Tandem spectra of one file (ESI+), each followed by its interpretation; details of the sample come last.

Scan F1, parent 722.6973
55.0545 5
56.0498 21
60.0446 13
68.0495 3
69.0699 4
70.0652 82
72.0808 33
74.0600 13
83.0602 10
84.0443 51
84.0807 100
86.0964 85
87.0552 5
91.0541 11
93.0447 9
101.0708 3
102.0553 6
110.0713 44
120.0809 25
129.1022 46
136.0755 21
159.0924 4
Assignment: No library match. Formula: undetermined. By mass alone: 136.0755 C8H10NO+, 129.1022 C6H13N2O+, 120.0809 C8H10N+, 110.0713 C5H8N3+, 102.0553 C4H8NO2+, 93.0447 C5H5N2+, 91.0541 C7H7+, 86.0964 C5H12N+, 84.0807 C5H10N+, 84.0443 C4H6NO+, 83.0602 C4H7N2+, 74.0600 C3H8NO+, 72.0808 C4H10N+, 70.0652 C4H8N+, 60.0446 C2H6NO+, 56.0498 C3H6N+. Often a marker: 136.0755 (tyrosine immonium), 120.0809 (phenylalanine immonium), 110.0713 (histidine immonium); isomers are possible. Elutes at 6.1 min.

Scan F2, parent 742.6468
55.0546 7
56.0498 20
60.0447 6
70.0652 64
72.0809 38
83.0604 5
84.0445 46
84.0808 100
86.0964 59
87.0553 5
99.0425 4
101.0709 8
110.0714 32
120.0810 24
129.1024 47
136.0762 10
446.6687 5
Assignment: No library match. Formula: undetermined. By mass alone: 136.0762 C8H10NO+, 129.1024 C6H13N2O+, 120.0810 C8H10N+, 110.0714 C5H8N3+, 101.0709 C4H9N2O+, 87.0553 C3H7N2O+, 86.0964 C5H12N+, 84.0808 C5H10N+, 84.0445 C4H6NO+, 72.0809 C4H10N+, 70.0652 C4H8N+, 60.0447 C2H6NO+, 56.0498 C3H6N+, 55.0546 C4H7+. Often a marker: 120.0810 (phenylalanine immonium), 110.0714 (histidine immonium), 86.0964 (leucine or isoleucine immonium); isomers are possible. Elutes at 6.3 min.

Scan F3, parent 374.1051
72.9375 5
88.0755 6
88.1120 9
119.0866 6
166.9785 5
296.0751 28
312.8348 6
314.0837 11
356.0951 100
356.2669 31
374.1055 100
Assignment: Ion C13H21NNaO10+, likely [M+Na]+ of C13H21NO10; structure open. Confidence 0.82. Elutes at 7.2 min.
Peak assignments: 88.0755 = C4H10NO+; 88.1120 = C5H14N+; 314.0837 = C11H17NNaO8+ (loss of C2H4O2); 356.0951 = C13H19NNaO9+ (loss of H2O); 374.1055 = precursor
Possible structures for C13H21NO10 [M+Na]+ (probability): N-Acetyl-9-O-acetylneuraminic acid, CC(=O)NC1C(O)CC(O)(C(=O)O)OC1C(O)C(O)COC(C)=O 0.25; CC(=O)NC1C(OC(C)=O)CC(O)(C(=O)O)OC1C(O)C(O)CO 0.20; 7-O-Acetyl-N-acetylneuraminic acid, CC(=O)NC1C(O)CC(O)(C(=O)O)OC1C(OC(C)=O)C(O)CO 0.12; CC(=O)NC1C(O)CC(O)(C(=O)O)OC1C(O)C(CO)OC(C)=O 0.06; none of these 0.37

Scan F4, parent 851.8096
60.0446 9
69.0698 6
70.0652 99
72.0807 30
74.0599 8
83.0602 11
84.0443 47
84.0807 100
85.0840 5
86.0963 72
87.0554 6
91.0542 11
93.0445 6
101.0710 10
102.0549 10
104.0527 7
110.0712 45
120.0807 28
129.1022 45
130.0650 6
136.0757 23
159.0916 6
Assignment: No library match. Formula: undetermined. By mass alone: 159.0916 C10H11N2+, 136.0757 C8H10NO+, 130.0650 C9H8N+, 129.1022 C6H13N2O+, 120.0807 C8H10N+, 110.0712 C5H8N3+, 102.0549 C4H8NO2+, 101.0710 C4H9N2O+, 93.0445 C5H5N2+, 91.0542 C7H7+, 87.0554 C3H7N2O+, 86.0963 C5H12N+, 84.0807 C5H10N+, 84.0443 C4H6NO+, 83.0602 C4H7N2+, 74.0599 C3H8NO+, 72.0807 C4H10N+, 70.0652 C4H8N+, 69.0698 C5H9+, 60.0446 C2H6NO+. Often a marker: 136.0757 (tyrosine immonium), 120.0807 (phenylalanine immonium), 110.0712 (histidine immonium); isomers are possible. Elutes at 6.1 min.

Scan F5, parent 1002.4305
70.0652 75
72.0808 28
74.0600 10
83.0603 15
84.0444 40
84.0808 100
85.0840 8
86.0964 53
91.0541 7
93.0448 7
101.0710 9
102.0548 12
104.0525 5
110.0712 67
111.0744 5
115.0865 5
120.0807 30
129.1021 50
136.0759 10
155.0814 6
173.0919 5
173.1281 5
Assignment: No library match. Formula: undetermined. By mass alone: 155.0814 C7H11N2O2+, 136.0759 C8H10NO+, 129.1021 C6H13N2O+, 120.0807 C8H10N+, 110.0712 C5H8N3+, 102.0548 C4H8NO2+, 101.0710 C4H9N2O+, 93.0448 C5H5N2+, 91.0541 C7H7+, 86.0964 C5H12N+, 84.0808 C5H10N+, 84.0444 C4H6NO+, 83.0603 C4H7N2+, 74.0600 C3H8NO+, 72.0808 C4H10N+, 70.0652 C4H8N+. Often a marker: 120.0807 (phenylalanine immonium), 110.0712 (histidine immonium), 86.0964 (leucine or isoleucine immonium); isomers are possible. Elutes at 6.2 min.

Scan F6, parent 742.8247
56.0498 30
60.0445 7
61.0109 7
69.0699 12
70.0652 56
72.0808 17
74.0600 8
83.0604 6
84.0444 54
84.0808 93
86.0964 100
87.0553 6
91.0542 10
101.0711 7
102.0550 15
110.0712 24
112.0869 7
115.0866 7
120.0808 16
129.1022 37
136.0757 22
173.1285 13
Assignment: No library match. Formula: undetermined. By mass alone: 173.1285 C8H17N2O2+, 136.0757 C8H10NO+, 129.1022 C6H13N2O+, 120.0808 C8H10N+, 115.0866 C5H11N2O+, 112.0869 C5H10N3+, 110.0712 C5H8N3+, 102.0550 C4H8NO2+, 101.0711 C4H9N2O+, 91.0542 C7H7+, 87.0553 C3H7N2O+, 86.0964 C5H12N+, 84.0808 C5H10N+, 84.0444 C4H6NO+, 83.0604 C4H7N2+, 74.0600 C3H8NO+, 72.0808 C4H10N+, 70.0652 C4H8N+, 69.0699 C5H9+, 60.0445 C2H6NO+, 56.0498 C3H6N+. Often a marker: 136.0757 (tyrosine immonium), 120.0808 (phenylalanine immonium), 110.0712 (histidine immonium); isomers are possible. Elutes at 6.1 min.

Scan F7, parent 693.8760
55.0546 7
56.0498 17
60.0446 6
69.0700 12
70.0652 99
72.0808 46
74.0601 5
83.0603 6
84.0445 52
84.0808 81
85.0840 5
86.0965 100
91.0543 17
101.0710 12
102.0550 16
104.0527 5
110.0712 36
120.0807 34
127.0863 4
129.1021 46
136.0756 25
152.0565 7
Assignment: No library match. Formula: undetermined. By mass alone: 136.0756 C8H10NO+, 129.1021 C6H13N2O+, 120.0807 C8H10N+, 110.0712 C5H8N3+, 102.0550 C4H8NO2+, 101.0710 C4H9N2O+, 91.0543 C7H7+, 86.0965 C5H12N+, 84.0808 C5H10N+, 84.0445 C4H6NO+, 83.0603 C4H7N2+, 74.0601 C3H8NO+, 72.0808 C4H10N+, 70.0652 C4H8N+, 69.0700 C5H9+, 60.0446 C2H6NO+, 56.0498 C3H6N+, 55.0546 C4H7+. Often a marker: 136.0756 (tyrosine immonium), 120.0807 (phenylalanine immonium), 110.0712 (histidine immonium); isomers are possible. Elutes at 6.1 min.

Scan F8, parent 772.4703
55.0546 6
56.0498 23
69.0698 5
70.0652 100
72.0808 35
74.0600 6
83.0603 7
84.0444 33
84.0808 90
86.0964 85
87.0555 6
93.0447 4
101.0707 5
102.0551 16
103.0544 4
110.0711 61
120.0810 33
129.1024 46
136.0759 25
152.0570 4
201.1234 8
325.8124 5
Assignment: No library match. Formula: undetermined. By mass alone: 136.0759 C8H10NO+, 129.1024 C6H13N2O+, 120.0810 C8H10N+, 110.0711 C5H8N3+, 102.0551 C4H8NO2+, 87.0555 C3H7N2O+, 86.0964 C5H12N+, 84.0808 C5H10N+, 84.0444 C4H6NO+, 83.0603 C4H7N2+, 74.0600 C3H8NO+, 72.0808 C4H10N+, 70.0652 C4H8N+, 69.0698 C5H9+, 56.0498 C3H6N+, 55.0546 C4H7+. Often a marker: 136.0759 (tyrosine immonium), 120.0810 (phenylalanine immonium), 110.0711 (histidine immonium); isomers are possible. Elutes at 6.2 min.

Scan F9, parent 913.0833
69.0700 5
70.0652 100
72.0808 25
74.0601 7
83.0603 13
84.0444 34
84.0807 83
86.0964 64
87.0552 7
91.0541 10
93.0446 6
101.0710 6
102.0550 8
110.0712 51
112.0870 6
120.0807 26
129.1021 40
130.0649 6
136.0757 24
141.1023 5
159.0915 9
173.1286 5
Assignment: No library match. Formula: undetermined. By mass alone: 159.0915 C10H11N2+, 136.0757 C8H10NO+, 130.0649 C9H8N+, 129.1021 C6H13N2O+, 120.0807 C8H10N+, 112.0870 C5H10N3+, 110.0712 C5H8N3+, 102.0550 C4H8NO2+, 101.0710 C4H9N2O+, 93.0446 C5H5N2+, 91.0541 C7H7+, 87.0552 C3H7N2O+, 86.0964 C5H12N+, 84.0807 C5H10N+, 84.0444 C4H6NO+, 83.0603 C4H7N2+, 74.0601 C3H8NO+, 72.0808 C4H10N+, 70.0652 C4H8N+, 69.0700 C5H9+. Often a marker: 136.0757 (tyrosine immonium), 120.0807 (phenylalanine immonium), 110.0712 (histidine immonium); isomers are possible. Elutes at 6.1 min.

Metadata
Organism or sample type: Mus musculus
MS platform: Q Exactive
Time: 12 days post infection
Treatment: uninfected control
Material: small intestine tissue
Health: healthy
Setting: ileum
Method: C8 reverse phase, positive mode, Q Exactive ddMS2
Distance from anus: 15 cm
Project: Mice GIMap Small-Intestine Positive
Repository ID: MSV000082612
